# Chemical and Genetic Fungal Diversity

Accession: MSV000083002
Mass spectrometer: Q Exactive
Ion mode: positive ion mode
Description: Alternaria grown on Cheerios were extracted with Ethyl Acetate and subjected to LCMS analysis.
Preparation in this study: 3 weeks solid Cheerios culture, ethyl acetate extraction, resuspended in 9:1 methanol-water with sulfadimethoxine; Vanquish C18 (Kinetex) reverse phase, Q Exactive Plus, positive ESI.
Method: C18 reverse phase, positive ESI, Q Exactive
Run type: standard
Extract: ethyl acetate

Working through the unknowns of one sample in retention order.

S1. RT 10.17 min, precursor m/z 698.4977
strong (>30%): 119.085 [C9H11+] 210.148 [C12H20NO2+]
medium (5-30%): 57.070 [C4H9+] 71.086 [C5H11+] 74.096 95.085 [C7H11+] 109.101 [C8H13+] 228.159 [C12H22NO3+] 267.268 [C18H35O+] 413.325 [C24H45O5+]
-> Ion formula probably C42H68NO7+. A better scan would help confirm this. (p = 0.89)

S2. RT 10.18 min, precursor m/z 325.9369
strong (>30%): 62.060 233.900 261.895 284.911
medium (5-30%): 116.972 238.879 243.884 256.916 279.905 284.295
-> Reads as inorganic or metal-containing ion. (p = 0.80)

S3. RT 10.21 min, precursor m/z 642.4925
strong (>30%): 149.059 [C9H9O2+] 156.065 [C7H10NO3+] 193.049 [C10H9O4+] 211.060 [C10H11O5+] 229.070 [C10H13O6+] 253.071 [C12H13O6+]
medium (5-30%): 71.086 [C5H11+] 181.050 [C9H9O4+] 183.065 [C9H11O4+] 202.071 [C8H12NO5+]
-> Ion formula probably C36H68NO8+. (p = 0.77)
